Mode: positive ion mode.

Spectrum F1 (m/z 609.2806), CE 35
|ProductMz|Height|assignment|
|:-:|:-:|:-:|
|592.1613|3||
|577.2487|23||
|448.2018|91||
|436.2496|13|C27H34NO4+ (C6H7NO5 lost)|
|434.2187|3||
|397.2012|100|C24H29O5+|
|368.2112|10||
|365.2621|13||
|236.1751|7||
|224.0782|3||
|195.0883|17||
Best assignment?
Likely Reserpine, COC(=O)C1C2CC3c4[nH]c5cc(OC)ccc5c4CCN3CC2CC(OC(=O)c2cc(OC)c(OC)c(OC)c2)C1OC (C33H40N2O9, [M+H]+). This scan alone may not settle the call. Confidence 0.77. It comes off at 723 s.
Structure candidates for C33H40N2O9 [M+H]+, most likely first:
- Reserpine, COC(=O)C1C2CC3c4[nH]c5cc(OC)ccc5c4CCN3CC2CC(OC(=O)c2cc(OC)c(OC)c(OC)c2)C1OC 77%
- other 23%

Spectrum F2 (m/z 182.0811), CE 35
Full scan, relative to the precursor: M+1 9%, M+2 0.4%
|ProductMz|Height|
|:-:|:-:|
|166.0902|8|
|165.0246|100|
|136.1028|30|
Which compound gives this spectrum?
Tentative composition C9H12NO3+. This scan alone may not settle the call. Much of the strong signal is not assigned to this ion. It comes off at 726 s.

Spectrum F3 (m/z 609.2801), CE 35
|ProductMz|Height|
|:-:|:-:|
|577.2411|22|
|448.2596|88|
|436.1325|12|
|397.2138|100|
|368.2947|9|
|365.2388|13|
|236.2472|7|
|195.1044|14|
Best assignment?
Tentatively Reserpine, COC(=O)C1C2CC3c4[nH]c5cc(OC)ccc5c4CCN3CC2CC(OC(=O)c2cc(OC)c(OC)c(OC)c2)C1OC or a related isomer (C33H40N2O9, [M+H]+). Confidence 0.67. It comes off at 725 s.
Structure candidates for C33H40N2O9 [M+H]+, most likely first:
- Reserpine, COC(=O)C1C2CC3c4[nH]c5cc(OC)ccc5c4CCN3CC2CC(OC(=O)c2cc(OC)c(OC)c(OC)c2)C1OC 44%
- Methoserpidine, COC(=O)C1C2CC3c4[nH]c5ccc(OC)cc5c4CCN3CC2CC(OC(=O)c2cc(OC)c(OC)c(OC)c2)C1OC 9%
- other 47%

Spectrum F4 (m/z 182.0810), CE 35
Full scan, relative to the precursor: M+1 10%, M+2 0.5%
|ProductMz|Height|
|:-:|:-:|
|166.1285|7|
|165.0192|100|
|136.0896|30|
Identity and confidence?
Tentative composition C9H12NO3+. This scan alone may not settle the call. Much of the strong signal is not assigned to this ion. It comes off at 724 s.

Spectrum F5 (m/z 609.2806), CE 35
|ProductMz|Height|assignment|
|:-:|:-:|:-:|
|577.2504|26|C32H37N2O8+ (CH4O lost)|
|448.2505|99||
|436.1702|12||
|397.2260|100||
|368.2883|10||
|365.2522|14||
|236.1731|8||
|195.2034|16||
What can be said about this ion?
[M+H]+ of C33H40N2O9; best candidate, uncertain: Reserpine, COC(=O)C1C2CC3c4[nH]c5cc(OC)ccc5c4CCN3CC2CC(OC(=O)c2cc(OC)c(OC)c(OC)c2)C1OC. This scan alone may not settle the call. Confidence 0.65. It comes off at 722 s.
Structure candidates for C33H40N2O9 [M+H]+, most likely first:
- Reserpine, COC(=O)C1C2CC3c4[nH]c5cc(OC)ccc5c4CCN3CC2CC(OC(=O)c2cc(OC)c(OC)c(OC)c2)C1OC 65%
- Methoserpidine, COC(=O)C1C2CC3c4[nH]c5ccc(OC)cc5c4CCN3CC2CC(OC(=O)c2cc(OC)c(OC)c(OC)c2)C1OC 16%
- COC(=O)C1C(OC)C(OC(=O)c2cc(OC)c(OC)c(OC)c2)CC2CCN3CCc4c([nH]c5cc(OC)ccc45)C3C21 5%
- other 14%

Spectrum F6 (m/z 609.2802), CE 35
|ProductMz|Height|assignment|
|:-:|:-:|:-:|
|592.2361|3||
|578.2873|8||
|577.2203|23||
|449.2709|17||
|448.2681|89||
|436.1589|12|C21H26NO9+ (C12H15N lost)|
|398.2778|21||
|397.1984|100||
|395.2458|17||
|368.2443|11|C20H34NO5+|
|366.2503|5||
|365.2720|13||
|236.2105|9||
|195.1134|17|C10H15N2O2+|
Which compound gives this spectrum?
[M+H]+ of C33H40N2O9; best candidate, uncertain: Reserpine, COC(=O)C1C2CC3c4[nH]c5cc(OC)ccc5c4CCN3CC2CC(OC(=O)c2cc(OC)c(OC)c(OC)c2)C1OC. This scan alone may not settle the call. Confidence 0.58. It comes off at 718 s.
Structure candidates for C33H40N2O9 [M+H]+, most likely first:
- Reserpine, COC(=O)C1C2CC3c4[nH]c5cc(OC)ccc5c4CCN3CC2CC(OC(=O)c2cc(OC)c(OC)c(OC)c2)C1OC 58%
- Methoserpidine, COC(=O)C1C2CC3c4[nH]c5ccc(OC)cc5c4CCN3CC2CC(OC(=O)c2cc(OC)c(OC)c(OC)c2)C1OC 7%
- other 35%

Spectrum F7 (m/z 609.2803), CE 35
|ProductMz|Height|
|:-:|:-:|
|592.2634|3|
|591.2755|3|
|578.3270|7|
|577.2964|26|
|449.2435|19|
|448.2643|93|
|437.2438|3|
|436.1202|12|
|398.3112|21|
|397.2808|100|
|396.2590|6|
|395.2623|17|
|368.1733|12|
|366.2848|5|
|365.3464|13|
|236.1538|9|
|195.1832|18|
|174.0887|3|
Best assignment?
Composition C33H41N2O9+; not identified further. This scan alone may not settle the call. It comes off at 720 s.

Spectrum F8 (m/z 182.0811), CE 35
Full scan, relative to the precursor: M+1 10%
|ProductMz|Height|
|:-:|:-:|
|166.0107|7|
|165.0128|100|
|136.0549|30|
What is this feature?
Tentative composition C9H12NO3+. This scan alone may not settle the call. Much of the strong signal is not assigned to this ion. It comes off at 727 s.

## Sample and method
Study organism: Cucurbita maxima
Instrument: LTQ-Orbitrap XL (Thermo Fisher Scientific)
Sample: treatment: boiled; tissue: fruit; organism: Cucurbita maxima; isolate: KDRI2022_SE67_CM0001
Data set: LC-MS analysis of boiled squash
